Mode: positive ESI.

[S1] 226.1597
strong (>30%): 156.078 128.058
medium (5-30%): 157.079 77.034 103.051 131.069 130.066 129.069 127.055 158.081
Low-mass fragments fit 127.055 C10H7+. No confident formula. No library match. RT 104 s.

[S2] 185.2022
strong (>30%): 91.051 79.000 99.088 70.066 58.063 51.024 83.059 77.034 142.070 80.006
Low-mass fragments fit 70.066 C4H8N+. No confident formula. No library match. RT 105 s.

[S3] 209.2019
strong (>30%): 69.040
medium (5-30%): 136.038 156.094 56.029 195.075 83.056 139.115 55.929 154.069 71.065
Tentative composition C13H25N2+. This scan alone may not settle the call. Some main peaks are unassigned, so the spectrum may be mixed. RT 110 s.

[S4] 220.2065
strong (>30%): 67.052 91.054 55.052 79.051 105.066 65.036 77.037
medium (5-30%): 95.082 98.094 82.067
Tentative composition C15H26N+. Some main peaks are unassigned, so the spectrum may be mixed. RT 115 s.

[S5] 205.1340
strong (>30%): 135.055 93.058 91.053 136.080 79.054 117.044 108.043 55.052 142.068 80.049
Low-mass fragments fit 79.054 C6H7+. Formula candidates: C12H17N2O+ (score 0.47, explains 53%). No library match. RT 116 s.

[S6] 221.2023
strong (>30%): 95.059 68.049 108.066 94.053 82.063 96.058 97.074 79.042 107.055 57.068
Low-mass fragments fit 68.049 C4H6N+. No confident formula. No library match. RT 118 s.

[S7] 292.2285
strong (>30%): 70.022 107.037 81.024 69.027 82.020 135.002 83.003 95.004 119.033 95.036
Tentative composition C18H30NO2+. This scan alone may not settle the call. Some main peaks are unassigned, so the spectrum may be mixed. RT 118 s.

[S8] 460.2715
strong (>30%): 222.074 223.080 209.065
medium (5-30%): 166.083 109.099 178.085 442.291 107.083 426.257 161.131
No confident formula. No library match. RT 121 s.

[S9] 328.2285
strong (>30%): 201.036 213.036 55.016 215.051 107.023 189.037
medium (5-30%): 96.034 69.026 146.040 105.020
Tentative composition C21H30NO2+. This scan alone may not settle the call. Some main peaks are unassigned, so the spectrum may be mixed. RT 124 s.

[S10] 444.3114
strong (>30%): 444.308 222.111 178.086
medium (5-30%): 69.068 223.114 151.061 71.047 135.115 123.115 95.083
Low-mass fragments fit 69.068 C5H9+. No confident formula. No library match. RT 126 s.

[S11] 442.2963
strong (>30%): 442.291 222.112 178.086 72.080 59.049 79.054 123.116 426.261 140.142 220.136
Low-mass fragments fit 140.142 C9H18N+, 72.080 C4H10N+, 59.049 C3H7O+. No confident formula. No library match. RT 129 s.

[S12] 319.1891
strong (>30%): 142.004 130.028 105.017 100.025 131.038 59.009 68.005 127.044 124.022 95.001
Low-mass fragments fit 105.017 C3H5O4+. No confident formula. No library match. RT 150 s.

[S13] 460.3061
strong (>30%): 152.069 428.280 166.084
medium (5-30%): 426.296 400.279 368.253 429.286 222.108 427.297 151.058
Mass differences fit CH4O to 428.280. No confident formula. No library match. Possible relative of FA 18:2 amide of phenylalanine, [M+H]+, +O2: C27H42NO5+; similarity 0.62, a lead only. RT 153 s.

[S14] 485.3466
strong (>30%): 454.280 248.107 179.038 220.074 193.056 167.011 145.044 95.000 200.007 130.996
Tentative composition C25H50NaO7+. This ion alone may not settle the call. Some main peaks are unassigned, so the spectrum may be mixed. RT 207 s.

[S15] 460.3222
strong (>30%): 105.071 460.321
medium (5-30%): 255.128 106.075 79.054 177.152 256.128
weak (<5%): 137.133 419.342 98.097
Low-mass fragments fit 105.071 C8H9+, 79.054 C6H7+. No confident formula. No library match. RT 210 s.

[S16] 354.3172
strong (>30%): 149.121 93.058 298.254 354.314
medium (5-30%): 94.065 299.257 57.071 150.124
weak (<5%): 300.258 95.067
Mass differences fit C4H8 to 298.254. Low-mass fragments fit 94.065 C6H8N+, 57.071 C4H9+. Formula candidates: C25H40N+ (score 0.45, explains 63%). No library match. RT 213 s.

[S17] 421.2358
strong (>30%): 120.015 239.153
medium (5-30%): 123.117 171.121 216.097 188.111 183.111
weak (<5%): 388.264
Low-mass fragments fit 123.117 C9H15+. Formula candidates: C19H37N2O6S+ (score 0.12, explains 87%). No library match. RT 223 s.

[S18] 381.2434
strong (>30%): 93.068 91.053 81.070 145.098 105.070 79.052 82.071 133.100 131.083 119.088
Low-mass fragments fit 81.070 C6H9+. No confident formula. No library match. RT 223 s.

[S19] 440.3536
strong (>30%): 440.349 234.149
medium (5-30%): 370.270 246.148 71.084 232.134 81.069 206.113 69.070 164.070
Low-mass fragments fit 71.084 C5H11+, 69.070 C5H9+. No confident formula. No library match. RT 228 s.

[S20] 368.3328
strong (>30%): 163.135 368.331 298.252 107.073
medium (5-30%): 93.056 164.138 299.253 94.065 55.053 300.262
Low-mass fragments fit 55.053 C4H7+. Formula candidates: C26H42N+ (score 0.28, explains 50%). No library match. RT 231 s.

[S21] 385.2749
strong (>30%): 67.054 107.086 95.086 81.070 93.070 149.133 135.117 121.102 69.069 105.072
Low-mass fragments fit 149.133 C11H17+, 135.117 C10H15+, 121.102 C9H13+, 107.086 C8H11+, 95.086 C7H11+, 93.070 C7H9+, 81.070 C6H9+, 69.069 C5H9+, 67.054 C5H7+. No confident formula. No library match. RT 232 s.

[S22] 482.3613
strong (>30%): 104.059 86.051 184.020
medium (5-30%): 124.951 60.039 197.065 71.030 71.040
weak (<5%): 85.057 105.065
Ion formula C24H53NO6P+; adduct and structure open. This scan alone may not settle the call. Some main peaks are unassigned, so the spectrum may be mixed. RT 233 s.

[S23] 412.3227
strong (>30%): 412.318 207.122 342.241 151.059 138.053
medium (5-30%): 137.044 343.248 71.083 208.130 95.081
No confident formula. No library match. RT 240 s.

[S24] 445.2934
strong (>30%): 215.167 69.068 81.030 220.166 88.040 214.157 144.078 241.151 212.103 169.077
Low-mass fragments fit 88.040 C3H6NO2+. No confident formula. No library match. RT 243 s.

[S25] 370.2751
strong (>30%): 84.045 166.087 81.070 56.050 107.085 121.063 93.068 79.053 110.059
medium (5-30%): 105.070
Low-mass fragments fit 105.070 C8H9+, 84.045 C4H6NO+, 81.070 C6H9+, 56.050 C3H6N+. Formula candidates: C24H36NO2+ (score 0.20, explains 69%). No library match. RT 243 s.

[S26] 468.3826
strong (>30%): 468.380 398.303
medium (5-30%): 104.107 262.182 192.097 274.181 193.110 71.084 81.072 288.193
Formula candidates: C31H50NO2+ (score 0.67, explains 68%). The first would be C31H49NO2 as [M+H]+. Under C31H50NO2+: fragment formulas: 398.303 C26H40NO2+, 288.193 C18H26NO2+, 274.181 C17H24NO2+, 262.182 C16H24NO2+, 104.107 C5H14NO+, 71.084 C5H11+. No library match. RT 251 s.

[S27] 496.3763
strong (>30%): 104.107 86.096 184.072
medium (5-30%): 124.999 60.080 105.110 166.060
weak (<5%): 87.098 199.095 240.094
A weak lead: LPC O-17:0, C25H54NO6P, [M+H]+. Estimated probability 0.65. RT 254 s.
Peak formulas, by exact mass: 184.072 C5H15NO4P+; 124.999 C2H6O4P+; 104.107 C5H14NO+; 86.096 C5H12N+; 60.080 C3H10N+

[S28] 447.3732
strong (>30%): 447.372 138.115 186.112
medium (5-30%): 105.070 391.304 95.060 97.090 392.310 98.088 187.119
Low-mass fragments fit 105.070 C8H9+, 95.060 C5H7N2+. No confident formula. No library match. RT 257 s.

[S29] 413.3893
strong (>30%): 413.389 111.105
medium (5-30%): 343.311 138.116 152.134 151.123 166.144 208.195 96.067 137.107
Low-mass fragments fit 151.123 C9H15N2+. Formula candidates: C28H49N2+ (score 0.30, explains 64%). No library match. RT 261 s.

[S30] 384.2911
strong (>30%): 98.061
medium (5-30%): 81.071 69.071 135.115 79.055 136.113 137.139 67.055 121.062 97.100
Low-mass fragments fit 136.113 C9H14N+, 98.061 C5H8NO+, 97.100 C7H13+, 81.071 C6H9+, 79.055 C6H7+, 67.055 C5H7+. No confident formula. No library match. RT 263 s.

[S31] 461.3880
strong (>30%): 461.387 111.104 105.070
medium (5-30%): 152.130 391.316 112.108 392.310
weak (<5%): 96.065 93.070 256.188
Low-mass fragments fit 105.070 C8H9+, 93.070 C7H9+. Formula candidates: C32H49N2+ (score 0.42, explains 62%). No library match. RT 267 s.

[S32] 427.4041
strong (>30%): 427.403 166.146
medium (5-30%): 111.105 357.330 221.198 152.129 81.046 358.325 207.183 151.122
Low-mass fragments fit 81.046 C4H5N2+. No confident formula. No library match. RT 273 s.

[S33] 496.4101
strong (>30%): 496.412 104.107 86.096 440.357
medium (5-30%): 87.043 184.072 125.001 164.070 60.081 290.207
Low-mass fragments fit 104.107 C5H14NO+, 87.043 C4H7O2+, 86.096 C5H12N+, 60.081 C3H10N+. Formula candidates: C28H54N3O4+ (score 0.15, explains 76%). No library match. RT 276 s.

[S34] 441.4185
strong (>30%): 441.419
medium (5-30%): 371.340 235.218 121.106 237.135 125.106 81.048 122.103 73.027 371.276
No confident formula. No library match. RT 287 s.

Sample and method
Organism listed for the study: Marine sponges, algae and tunicates
Study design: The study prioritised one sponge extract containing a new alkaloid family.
Material: marine sponge n-BuOH extract
Method: UPLC-QTOF MS/MS, Agilent 6545
Extract: n-BuOH partition of EtOH extract
Data set: Marine Specimens Lab
